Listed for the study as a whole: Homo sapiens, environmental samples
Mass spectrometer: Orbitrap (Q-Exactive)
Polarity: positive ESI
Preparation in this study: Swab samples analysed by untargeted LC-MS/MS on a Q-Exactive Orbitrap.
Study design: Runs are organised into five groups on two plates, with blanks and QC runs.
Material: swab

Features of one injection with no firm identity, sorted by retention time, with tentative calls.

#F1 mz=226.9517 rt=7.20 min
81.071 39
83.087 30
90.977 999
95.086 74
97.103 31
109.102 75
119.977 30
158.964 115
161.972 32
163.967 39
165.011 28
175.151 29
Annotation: Reads as salt cluster ion (C3H3O6Na4+). Confidence 0.97.

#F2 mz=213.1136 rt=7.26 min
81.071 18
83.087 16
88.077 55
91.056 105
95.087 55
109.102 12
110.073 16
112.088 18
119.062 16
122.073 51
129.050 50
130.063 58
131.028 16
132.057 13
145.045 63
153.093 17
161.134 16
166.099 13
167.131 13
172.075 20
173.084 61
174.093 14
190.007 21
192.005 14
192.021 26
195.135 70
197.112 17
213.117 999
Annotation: Mass differences fit C2H4O2 to 153.093, C5H8O4 to 81.071. Formula: undetermined. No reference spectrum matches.

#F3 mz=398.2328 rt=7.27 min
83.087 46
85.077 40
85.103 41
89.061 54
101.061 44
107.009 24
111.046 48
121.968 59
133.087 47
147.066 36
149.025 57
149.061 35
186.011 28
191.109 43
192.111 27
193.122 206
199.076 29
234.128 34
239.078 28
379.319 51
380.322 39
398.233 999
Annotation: Ion C24H32NO4+, likely [M+H]+ of C24H31NO4; structure open.

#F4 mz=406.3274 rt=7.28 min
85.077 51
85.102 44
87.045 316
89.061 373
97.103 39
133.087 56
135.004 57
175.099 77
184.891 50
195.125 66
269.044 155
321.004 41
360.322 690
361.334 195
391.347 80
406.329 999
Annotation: Best ion formula, uncertain: C23H45NNaO3+. A better scan would help confirm this.

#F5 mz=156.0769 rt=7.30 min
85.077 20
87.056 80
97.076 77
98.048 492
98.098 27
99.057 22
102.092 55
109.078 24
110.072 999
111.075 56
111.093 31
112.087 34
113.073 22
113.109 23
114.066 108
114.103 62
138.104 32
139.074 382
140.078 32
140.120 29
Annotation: Likely histidine, NC(Cc1c[nH]cn1)C(=O)O (C6H9N3O2, [M+H]+). Confidence 0.75.
Candidates for C6H9N3O2 [M+H]+, with the chance of each: histidine, NC(Cc1c[nH]cn1)C(=O)O, p=0.75; something else, p=0.25
Fragment ions: 87.056: C3H7N2O+ (C3H3NO lost); 97.076: C5H9N2+ (CHNO2 lost); 110.072: C5H8N3+ histidine immonium; 114.066: C4H8N3O+ (C2H2O lost); 139.074: C6H9N3O+•

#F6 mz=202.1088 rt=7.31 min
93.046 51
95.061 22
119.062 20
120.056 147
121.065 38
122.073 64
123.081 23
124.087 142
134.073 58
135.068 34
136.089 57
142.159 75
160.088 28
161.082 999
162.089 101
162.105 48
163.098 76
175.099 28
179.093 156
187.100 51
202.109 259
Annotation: The ion is C10H12N5+. A better scan would help confirm this. Confidence 0.98.
Fragment ions: 120.056: C6H6N3+ (C4H6N2 lost); 124.087: C6H10N3+ (C4H2N2 lost); 161.082: C8H9N4+ (C2H3N lost); 162.089: C8H10N4+•; 163.098: C8H11N4+ (C2HN lost); 202.109: C10H12N5+ precursor

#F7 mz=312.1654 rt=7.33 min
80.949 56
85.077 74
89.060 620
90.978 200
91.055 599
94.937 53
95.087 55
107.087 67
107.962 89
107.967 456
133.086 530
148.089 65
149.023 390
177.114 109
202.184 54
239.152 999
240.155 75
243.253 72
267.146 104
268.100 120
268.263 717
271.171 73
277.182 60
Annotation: Small ions: 133.086 C6H13O3+, 91.055 C7H7+, 89.060 C4H9O2+. Formula: undetermined. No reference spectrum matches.

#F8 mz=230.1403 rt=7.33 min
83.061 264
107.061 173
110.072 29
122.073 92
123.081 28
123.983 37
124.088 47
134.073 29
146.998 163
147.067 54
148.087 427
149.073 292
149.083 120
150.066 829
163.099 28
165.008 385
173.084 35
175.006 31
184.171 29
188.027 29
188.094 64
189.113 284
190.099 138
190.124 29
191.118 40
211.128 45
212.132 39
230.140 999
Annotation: Best ion formula, uncertain: C12H16N5+. This ion alone may not settle the call.
